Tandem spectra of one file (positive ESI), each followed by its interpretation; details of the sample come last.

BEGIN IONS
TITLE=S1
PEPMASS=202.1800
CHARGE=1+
57.0700 1
62.0602 10 C2H8NO+
85.0646 2 C5H9O+
102.0912 30 C5H12NO+
103.0945 1
109.0646 1
123.1166 1 C9H15+
146.1173 1 C7H16NO2+
184.0962 1
202.1798 100 precursor
END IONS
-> Likely 4-Hydroxy-1-(2-hydroxyethyl)-2,2,6,6-tetramethylpiperidine, CC1(C)CC(O)CC(C)(C)N1CCO (C11H23NO2, [M+H]+). Confidence 0.78. tR 23 s.
Chance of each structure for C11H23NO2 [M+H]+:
- 4-Hydroxy-1-(2-hydroxyethyl)-2,2,6,6-tetramethylpiperidine, CC1(C)CC(O)CC(C)(C)N1CCO, p=0.78
- 1-(2-hydroxyethyl)-2,2,5,6-tetramethylpiperidin-4-ol, CC1C(O)CC(C)(C)N(CCO)C1C, p=0.04
- 1-(2-hydroxyethyl)-2,2,5,5-tetramethylpiperidin-4-ol, CC1(C)CN(CCO)C(C)(C)CC1O, p=0.04
- none of these, p=0.14

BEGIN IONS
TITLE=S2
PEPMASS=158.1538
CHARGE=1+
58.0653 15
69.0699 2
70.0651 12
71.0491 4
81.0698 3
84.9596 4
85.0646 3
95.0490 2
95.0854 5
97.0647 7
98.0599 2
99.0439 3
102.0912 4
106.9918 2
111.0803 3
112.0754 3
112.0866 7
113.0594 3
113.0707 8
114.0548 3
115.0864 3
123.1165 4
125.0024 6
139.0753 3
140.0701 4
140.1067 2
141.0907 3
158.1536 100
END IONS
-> Tentative composition C9H20NO+. tR 23 s.

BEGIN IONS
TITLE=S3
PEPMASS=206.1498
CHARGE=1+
55.0181 34 C3H3O+
71.0491 3
72.0443 47 C3H6NO+
73.0283 7 C3H5O2+
81.0333 4
85.0282 4 C4H5O2+
87.0438 3
90.0548 34 C3H8NO2+
97.0283 4
99.0438 4
101.0597 3
106.0862 6 C4H12NO2+
125.0595 3
127.0388 60
128.0422 4
130.0859 3
136.0617 7
142.0496 4
142.0862 5 C7H12NO2+
144.0653 33
146.0809 8 C6H12NO3+
149.0961 4
160.0601 3
161.0918 100 C6H13N2O3+
162.0759 14
171.0648 5
188.0921 5
188.1279 5
END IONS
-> Tentative composition C8H20N3O3+. Confidence 0.80. tR 23 s.

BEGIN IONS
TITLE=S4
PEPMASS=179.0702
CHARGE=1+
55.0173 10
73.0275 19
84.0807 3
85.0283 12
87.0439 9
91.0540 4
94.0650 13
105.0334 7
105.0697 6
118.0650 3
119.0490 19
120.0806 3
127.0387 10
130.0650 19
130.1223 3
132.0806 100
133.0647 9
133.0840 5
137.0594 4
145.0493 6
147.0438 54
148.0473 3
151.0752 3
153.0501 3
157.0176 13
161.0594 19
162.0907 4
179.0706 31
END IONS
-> Ion C10H11O3+, likely [M+H]+ of C10H10O3; structure open. tR 23 s.

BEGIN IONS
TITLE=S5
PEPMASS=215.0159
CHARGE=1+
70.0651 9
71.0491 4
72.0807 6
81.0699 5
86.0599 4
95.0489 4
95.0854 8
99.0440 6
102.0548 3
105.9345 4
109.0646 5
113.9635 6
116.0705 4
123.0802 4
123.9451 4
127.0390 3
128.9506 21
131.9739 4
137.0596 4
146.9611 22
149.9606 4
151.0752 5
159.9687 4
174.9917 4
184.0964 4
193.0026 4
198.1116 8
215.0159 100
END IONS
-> No confident match or formula. tR 23 s.

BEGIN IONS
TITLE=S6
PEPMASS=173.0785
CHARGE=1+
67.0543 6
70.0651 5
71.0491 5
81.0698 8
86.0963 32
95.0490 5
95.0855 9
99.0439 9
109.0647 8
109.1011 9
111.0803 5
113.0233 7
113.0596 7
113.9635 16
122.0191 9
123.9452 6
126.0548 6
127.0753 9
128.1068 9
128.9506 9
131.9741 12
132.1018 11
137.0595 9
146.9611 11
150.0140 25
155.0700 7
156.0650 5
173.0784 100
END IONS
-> Small ions: 126.0548 C6H8NO2+, 113.0233 C5H5O3+, 99.0439 C5H7O2+, 70.0651 C4H8N+. tR 24 s.

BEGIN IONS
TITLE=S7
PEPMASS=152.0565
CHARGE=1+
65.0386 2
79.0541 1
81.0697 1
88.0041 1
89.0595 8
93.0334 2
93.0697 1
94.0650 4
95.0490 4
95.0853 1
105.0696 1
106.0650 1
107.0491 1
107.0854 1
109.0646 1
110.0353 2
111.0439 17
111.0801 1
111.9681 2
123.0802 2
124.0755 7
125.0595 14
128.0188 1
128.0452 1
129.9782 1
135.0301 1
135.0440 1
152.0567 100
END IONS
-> Tentative composition C5H6N5O+. tR 26 s.

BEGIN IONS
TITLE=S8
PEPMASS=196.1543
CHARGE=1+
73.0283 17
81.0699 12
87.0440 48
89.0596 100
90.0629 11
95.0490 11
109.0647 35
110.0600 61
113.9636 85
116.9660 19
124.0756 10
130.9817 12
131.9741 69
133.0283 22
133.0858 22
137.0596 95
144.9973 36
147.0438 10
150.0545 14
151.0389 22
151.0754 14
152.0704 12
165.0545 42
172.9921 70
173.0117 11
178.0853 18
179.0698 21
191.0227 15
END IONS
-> Ion C8H22NO4+, likely [M+NH4]+ of C8H18O4; structure open. Much of the strong signal is not assigned to this ion. tR 27 s.

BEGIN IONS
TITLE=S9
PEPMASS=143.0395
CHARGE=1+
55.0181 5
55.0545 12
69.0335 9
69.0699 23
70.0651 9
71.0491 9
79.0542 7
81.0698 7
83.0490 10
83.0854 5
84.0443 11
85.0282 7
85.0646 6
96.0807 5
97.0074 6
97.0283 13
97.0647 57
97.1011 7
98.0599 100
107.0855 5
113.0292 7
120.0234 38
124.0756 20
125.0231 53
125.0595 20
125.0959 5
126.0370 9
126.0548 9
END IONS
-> Small ions: 98.0599 C5H8NO+, 97.0647 C6H9O+, 84.0443 C4H6NO+, 83.0490 C5H7O+, 81.0698 C6H9+, 79.0542 C6H7+, 71.0491 C4H7O+, 70.0651 C4H8N+, 69.0699 C5H9+, 69.0335 C4H5O+. tR 28 s.

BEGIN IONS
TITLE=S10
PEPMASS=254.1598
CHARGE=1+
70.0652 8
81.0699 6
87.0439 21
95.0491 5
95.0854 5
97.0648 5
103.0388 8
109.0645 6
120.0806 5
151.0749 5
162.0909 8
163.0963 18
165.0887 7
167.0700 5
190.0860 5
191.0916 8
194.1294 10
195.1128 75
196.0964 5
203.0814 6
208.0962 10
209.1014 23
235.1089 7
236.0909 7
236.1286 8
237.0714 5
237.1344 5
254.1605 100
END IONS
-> Tentative composition C10H24NO6+. This scan alone may not settle the call. tR 29 s.

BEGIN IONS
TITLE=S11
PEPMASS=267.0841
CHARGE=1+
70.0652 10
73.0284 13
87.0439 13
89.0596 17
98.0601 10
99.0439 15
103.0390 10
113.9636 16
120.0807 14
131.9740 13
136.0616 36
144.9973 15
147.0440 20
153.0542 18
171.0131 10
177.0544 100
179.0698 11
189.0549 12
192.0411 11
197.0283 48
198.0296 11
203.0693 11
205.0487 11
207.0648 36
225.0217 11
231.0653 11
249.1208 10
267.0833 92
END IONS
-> Neutral losses: CH2O2 + H2O to 203.0693. Small ions: 153.0542 C8H9O3+, 136.0616 C5H6N5+, 120.0807 C8H10N+, 103.0390 C4H7O3+, 99.0439 C5H7O2+, 98.0601 C5H8NO+, 89.0596 C4H9O2+, 87.0439 C4H7O2+, 73.0284 C3H5O2+, 70.0652 C4H8N+. Possible markers: 136.0616 (protonated adenine), 89.0596 (polyethylene glycol unit). tR 30 s.

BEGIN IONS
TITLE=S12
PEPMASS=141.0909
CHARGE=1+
55.0181 7 C3H3O+
55.0545 7 C4H7+
67.0543 19 C5H7+
69.0335 11 C4H5O+
69.0699 10 C5H9+
71.0492 17 C4H7O+
72.9372 7
81.0334 14 C5H5O+
81.0698 19 C6H9+
82.0651 10
85.0283 14 C4H5O2+
85.0647 8 C5H9O+
93.0698 10 C7H9+
95.0491 48 C6H7O+
95.0854 56 C7H11+
96.0806 9
97.0283 11 C5H5O2+
97.0647 55 C6H9O+
98.0600 21
99.0440 14 C5H7O2+
109.0283 100
113.0596 13 C6H9O2+
113.9636 20
123.0439 9
123.0803 17 C8H11O+
124.0756 33
131.9741 13
141.0910 29 precursor
END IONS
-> Composition C8H13O2+; not identified further. Confidence 0.99. tR 30 s.

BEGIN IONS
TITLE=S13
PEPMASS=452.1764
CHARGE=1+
57.0337 19 C3H5O+
61.0286 9 C2H5O2+
69.0335 34 C4H5O+
73.0284 39 C3H5O2+
85.0283 59 C4H5O2+
87.0440 35 C4H7O2+
97.0283 57 C5H5O2+
109.0283 56 C6H5O2+
115.0389 77 C5H7O3+
123.0439 34 C7H7O2+
127.0387 22 C6H7O3+
133.0493 61 C5H9O4+
139.0388 70 C7H7O3+
141.0544 100 C7H9O3+
145.0495 19 C6H9O4+
147.0437 13 C9H7O2+
150.0760 10 C5H12NO4+
153.0547 8 C8H9O3+
163.0385 7 C9H7O3+
165.0544 38 C9H9O3+
177.0544 17 C10H9O3+
207.0653 12 C11H11O4+
219.0647 14 C12H11O4+
237.0755 10 C12H13O5+
271.1189 37
272.1219 13
291.0853 11 C15H15O6+
320.1339 9 C13H22NO8+
END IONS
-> Tentatively COc1cc(OC2OC(COC3OCC(O)(CO)C3O)C(O)C(O)C2O)ccc1O or a related isomer (C18H26O12, [M+NH4]+). Confidence 0.51. tR 31 s.

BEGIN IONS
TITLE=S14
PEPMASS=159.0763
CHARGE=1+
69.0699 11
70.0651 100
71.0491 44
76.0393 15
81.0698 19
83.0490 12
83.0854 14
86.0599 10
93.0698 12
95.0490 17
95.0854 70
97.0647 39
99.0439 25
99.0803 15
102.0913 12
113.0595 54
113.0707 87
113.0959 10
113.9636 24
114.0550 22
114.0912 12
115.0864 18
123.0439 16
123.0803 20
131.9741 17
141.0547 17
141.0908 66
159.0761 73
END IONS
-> Ion C6H11N2O3+, likely [M+H]+ of C6H10N2O3; structure open. tR 32 s.

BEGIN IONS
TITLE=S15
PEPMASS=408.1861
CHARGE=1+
70.0651 1
85.0284 3
97.0281 1
123.0439 2
137.0593 3
149.0595 2
163.0389 1
167.0700 100 C9H11O3+
168.0734 6
181.0496 2
181.0854 6 C10H13O3+
193.0861 6 C11H13O3+
211.0961 25 C11H15O4+
212.1001 2
229.1068 10 C11H17O5+
END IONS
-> Tentatively COc1cc(CC(O)CO)cc(OC)c1OC1OC(CO)C(O)C(O)C1O or a related isomer (C17H26O10, [M+NH4]+). Confidence 0.53. tR 32 s.
Chance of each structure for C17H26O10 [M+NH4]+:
- COc1cc(CC(O)CO)cc(OC)c1OC1OC(CO)C(O)C(O)C1O, p=0.53
- Todatriol glucoside, COc1cc(CC(O)COC2OC(CO)C(O)C(O)C2O)cc(O)c1OC, p=0.10
- COc1cc(CC(O)COC2OC(CO)C(O)C(O)C2O)cc(OC)c1O, p=0.06
- none of these, p=0.31

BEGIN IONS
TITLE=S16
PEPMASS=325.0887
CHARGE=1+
69.0334 2
70.0651 5
81.0700 3
85.0283 6 C4H5O2+
87.0440 7 C4H7O2+
97.0284 3
99.0441 5 C5H7O2+
120.0808 2
123.0441 3
125.0961 2
135.0803 2
167.0710 4 C9H11O3+
176.0817 10
185.0421 2
192.0764 100
193.0802 14
194.0923 33
199.0049 8
200.9844 7
217.0154 7
218.9952 6
242.9947 9
261.0042 13
279.0150 6
284.0217 19
289.1166 2
306.1336 3
325.0889 78 precursor
END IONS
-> Tentatively Methoxybenzenediol + O-Hex, COc1cc(O)ccc1OC1OC(CO)C(O)C(O)C1O or a related isomer (C13H18O8, [M+Na]+). This scan alone may not settle the call. Confidence 0.65. tR 33 s.
Chance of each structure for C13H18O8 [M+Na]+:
- salirepin, OCc1cc(O)ccc1OC1OC(CO)C(O)C(O)C1O, p=0.08
- Methoxybenzenediol + O-Hex, COc1cc(O)ccc1OC1OC(CO)C(O)C(O)C1O, p=0.07
- Tachioside, COc1cc(OC2OC(CO)C(O)C(O)C2O)ccc1O, p=0.04
- COc1cc(O)cc(OC2OC(CO)C(O)C(O)C2O)c1, p=0.03
- none of these, p=0.78

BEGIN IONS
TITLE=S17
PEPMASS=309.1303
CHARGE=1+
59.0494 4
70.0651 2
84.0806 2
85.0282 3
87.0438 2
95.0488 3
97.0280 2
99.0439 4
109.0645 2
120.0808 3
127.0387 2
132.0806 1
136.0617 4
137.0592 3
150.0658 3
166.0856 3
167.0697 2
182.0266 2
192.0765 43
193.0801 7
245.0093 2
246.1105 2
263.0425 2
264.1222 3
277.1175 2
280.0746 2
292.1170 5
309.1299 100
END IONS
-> Tentative composition C14H22NaO6+. The call may need more than this one scan. tR 34 s.

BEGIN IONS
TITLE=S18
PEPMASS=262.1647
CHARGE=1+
69.0699 31 C5H9+
81.0698 40 C6H9+
85.0284 30 C4H5O2+
86.0963 36 C5H12N+
87.0441 29 C4H7O2+
95.0492 43 C6H7O+
95.0603 37
97.0648 30 C6H9O+
99.0440 73 C5H7O2+
109.0648 39 C7H9O+
121.0651 29 C8H9O+
123.0804 45 C8H11O+
132.0290 30 C4H6NO4+
151.0756 33 C9H11O2+
167.0703 40 C9H11O3+
181.0861 44 C10H13O3+
190.1339 32
199.0963 46 C10H15O4+
200.1182 46
209.0806 42
216.1233 75 C10H18NO4+
218.1288 37
221.0760 100
227.0910 37
238.9306 40
239.0390 91
244.1551 33
256.9400 46
END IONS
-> Tentative composition C12H24NO5+. This scan alone may not settle the call. Confidence 0.81. tR 34 s.

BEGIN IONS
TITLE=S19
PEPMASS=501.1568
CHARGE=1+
70.0650 1
127.0373 1
137.0596 19 C8H9O2+
138.0628 2
185.0417 1
198.8234 1
206.0551 5 C9H11NaO4+•
207.0622 3 C9H12NaO4+
229.0676 2 C8H14NaO6+
237.2782 1
276.3468 1
301.0858 1
317.0837 24 C11H18NaO9+
318.0866 1
369.1155 3 C15H22NaO9+
403.1319 1
470.1389 1
501.1576 100 precursor
END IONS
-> Tentatively COc1cc(OC)c(OC2OC(COC3OCC(O)(CO)C3O)C(O)C(O)C2O)c(OC)c1 or a related isomer (C20H30O13, [M+Na]+). Class: Organooxygen compounds. Confidence 0.50. tR 34 s.

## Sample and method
Source given for the study: built environment
Mass spectrometer: Q Exactive
Run details: surface location: elevatorFloor; material: cloth surface swab; setting: teaching building; method: C18 positive ESI Q Exactive Plus; extract: 50% ethanol
Title: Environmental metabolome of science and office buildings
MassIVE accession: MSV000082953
